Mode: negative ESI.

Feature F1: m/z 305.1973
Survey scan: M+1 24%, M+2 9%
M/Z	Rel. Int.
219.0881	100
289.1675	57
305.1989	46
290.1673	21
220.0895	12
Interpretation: Ion formula probably C15H29O6-. A better scan would help confirm this. (p = 0.79). Observed at 8.5 min.
Assigned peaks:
- 219.0881 = C9H15O6- (C6H14 lost)
- 305.1989 = C15H29O6- (precursor)

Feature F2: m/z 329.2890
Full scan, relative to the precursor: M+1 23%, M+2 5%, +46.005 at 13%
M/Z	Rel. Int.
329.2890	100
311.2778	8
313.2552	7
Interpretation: Ion formula probably C20H41OS-. A better scan would help confirm this. (p = 0.78). Observed at 8.6 min.
Assigned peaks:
- 311.2778 = C20H39S- (H2O lost)
- 329.2890 = C20H41OS- (precursor)

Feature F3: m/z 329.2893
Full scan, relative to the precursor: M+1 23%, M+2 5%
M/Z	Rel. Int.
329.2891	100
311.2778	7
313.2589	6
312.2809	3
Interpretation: Ion formula probably C20H41OS-. A better scan would help confirm this. Observed at 8.5 min.

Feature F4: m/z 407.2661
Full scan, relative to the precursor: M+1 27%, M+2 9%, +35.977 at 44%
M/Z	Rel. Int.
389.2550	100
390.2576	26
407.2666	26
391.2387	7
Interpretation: Ion formula probably C20H39O8-. A better scan would help confirm this. (p = 0.80). Observed at 8.4 min.
Assigned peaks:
- 389.2550 = C20H37O7- (H2O lost)
- 407.2666 = C20H39O8- (precursor)

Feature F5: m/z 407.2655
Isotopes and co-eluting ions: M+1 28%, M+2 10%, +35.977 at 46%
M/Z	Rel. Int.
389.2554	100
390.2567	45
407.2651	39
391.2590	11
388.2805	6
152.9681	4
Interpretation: Ion formula probably C20H39O8-. A better scan would help confirm this. (p = 0.80). Observed at 8.4 min.
Assigned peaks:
- 152.9681 = C2HO8-
- 389.2554 = C20H37O7- (H2O lost)
- 407.2651 = C20H39O8- (precursor)

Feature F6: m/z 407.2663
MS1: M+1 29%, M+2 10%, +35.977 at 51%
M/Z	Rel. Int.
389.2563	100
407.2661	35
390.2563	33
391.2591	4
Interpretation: Ion formula probably C20H39O8-. A better scan would help confirm this. Observed at 8.6 min.

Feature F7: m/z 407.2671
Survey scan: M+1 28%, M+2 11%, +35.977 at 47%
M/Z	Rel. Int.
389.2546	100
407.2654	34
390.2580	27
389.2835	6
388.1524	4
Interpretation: Ion formula probably C20H39O8-. A better scan would help confirm this. (p = 0.79). Observed at 8.5 min.
Assigned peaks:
- 389.2546 = C20H37O7- (H2O lost)
- 407.2654 = C20H39O8- (precursor)

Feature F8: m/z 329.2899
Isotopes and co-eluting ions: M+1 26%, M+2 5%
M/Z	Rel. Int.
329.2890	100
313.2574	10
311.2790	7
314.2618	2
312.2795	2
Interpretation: Ion formula probably C20H41OS-. A better scan would help confirm this. (p = 0.78). Observed at 8.4 min.
Assigned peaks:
- 311.2790 = C20H39S- (H2O lost)
- 313.2574 = C19H37OS- (CH4 lost)
- 329.2890 = C20H41OS- (precursor)

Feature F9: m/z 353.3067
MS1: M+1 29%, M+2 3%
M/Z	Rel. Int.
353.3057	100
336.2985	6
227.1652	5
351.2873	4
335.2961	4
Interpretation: Composition C22H41O3-; not identified further. A better scan would help confirm this. Observed at 8.5 min.

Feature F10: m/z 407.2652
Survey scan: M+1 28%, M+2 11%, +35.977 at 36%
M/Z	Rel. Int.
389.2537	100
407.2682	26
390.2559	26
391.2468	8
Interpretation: Ion formula probably C20H39O8-. A better scan would help confirm this. (p = 0.80). Observed at 8.3 min.
Assigned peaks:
- 389.2537 = C20H37O7- (H2O lost)
- 407.2682 = C20H39O8- (precursor)

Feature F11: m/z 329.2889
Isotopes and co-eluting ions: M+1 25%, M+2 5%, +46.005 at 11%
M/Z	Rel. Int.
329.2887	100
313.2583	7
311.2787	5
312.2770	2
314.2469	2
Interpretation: Ion formula probably C20H41OS-. A better scan would help confirm this. (p = 0.78). Observed at 8.6 min.
Assigned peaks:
- 311.2787 = C20H39S- (H2O lost)
- 313.2583 = C19H37OS- (CH4 lost)
- 329.2887 = C20H41OS- (precursor)

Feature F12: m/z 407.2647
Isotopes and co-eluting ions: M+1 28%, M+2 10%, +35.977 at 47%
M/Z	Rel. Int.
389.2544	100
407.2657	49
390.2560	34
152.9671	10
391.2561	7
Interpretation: Ion formula probably C20H39O8-. A better scan would help confirm this. (p = 0.80). Observed at 8.5 min.
Assigned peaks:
- 152.9671 = C2HO8-
- 389.2544 = C20H37O7- (H2O lost)
- 407.2657 = C20H39O8- (precursor)

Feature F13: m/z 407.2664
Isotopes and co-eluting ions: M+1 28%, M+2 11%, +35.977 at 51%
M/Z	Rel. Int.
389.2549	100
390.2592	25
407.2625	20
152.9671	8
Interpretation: Ion formula probably C20H39O8-. A better scan would help confirm this. (p = 0.80). Observed at 8.5 min.
Assigned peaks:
- 152.9671 = C2HO8-
- 389.2549 = C20H37O7- (H2O lost)
- 407.2625 = C20H39O8- (precursor)

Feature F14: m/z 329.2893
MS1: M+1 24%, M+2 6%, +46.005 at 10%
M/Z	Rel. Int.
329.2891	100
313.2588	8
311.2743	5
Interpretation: Ion formula probably C20H41OS-. A better scan would help confirm this. Observed at 8.5 min.

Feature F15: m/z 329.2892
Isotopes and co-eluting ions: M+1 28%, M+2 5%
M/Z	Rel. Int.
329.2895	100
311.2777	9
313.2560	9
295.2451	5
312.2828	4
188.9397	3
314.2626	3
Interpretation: Ion formula probably C20H41OS-. A better scan would help confirm this. (p = 0.78). Observed at 8.5 min.
Assigned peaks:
- 311.2777 = C20H39S- (H2O lost)
- 313.2560 = C19H37OS- (CH4 lost)
- 329.2895 = C20H41OS- (precursor)

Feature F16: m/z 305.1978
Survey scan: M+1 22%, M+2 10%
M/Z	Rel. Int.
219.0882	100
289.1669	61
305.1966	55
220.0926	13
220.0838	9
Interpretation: Ion formula probably C15H29O6-. A better scan would help confirm this. (p = 0.79). Observed at 8.5 min.
Assigned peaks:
- 219.0882 = C9H15O6- (C6H14 lost)
- 289.1669 = C14H25O6- (CH4 lost)
- 305.1966 = C15H29O6- (precursor)

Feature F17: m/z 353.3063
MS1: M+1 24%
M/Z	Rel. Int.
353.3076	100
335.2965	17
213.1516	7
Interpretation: A weak lead: FA 22:1;O, C22H42O3, [M-H]-. (p = 0.54). Observed at 8.6 min.
Assigned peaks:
- 335.2965 = C22H39O2- (H2O lost)
- 353.3076 = C22H41O3- (precursor)

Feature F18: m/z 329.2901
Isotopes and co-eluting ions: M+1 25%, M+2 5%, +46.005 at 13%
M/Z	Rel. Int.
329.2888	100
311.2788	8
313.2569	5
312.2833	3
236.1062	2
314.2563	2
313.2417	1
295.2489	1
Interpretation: Ion formula probably C20H41OS-. A better scan would help confirm this. (p = 0.75). Observed at 8.5 min.
Assigned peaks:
- 311.2788 = C20H39S- (H2O lost)
- 313.2569 = C19H37OS- (CH4 lost)
- 329.2888 = C20H41OS- (precursor)

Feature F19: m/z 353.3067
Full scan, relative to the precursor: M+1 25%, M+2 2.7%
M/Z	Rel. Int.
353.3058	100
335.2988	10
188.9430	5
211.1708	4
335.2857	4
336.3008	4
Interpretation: Composition C22H41O3-; not identified further. A better scan would help confirm this. Observed at 8.6 min.

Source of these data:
Acquired on: Bruker timsTOF
Study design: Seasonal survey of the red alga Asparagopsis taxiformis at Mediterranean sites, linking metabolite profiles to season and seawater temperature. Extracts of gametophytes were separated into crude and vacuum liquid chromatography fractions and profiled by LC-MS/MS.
Run type: blank
Study: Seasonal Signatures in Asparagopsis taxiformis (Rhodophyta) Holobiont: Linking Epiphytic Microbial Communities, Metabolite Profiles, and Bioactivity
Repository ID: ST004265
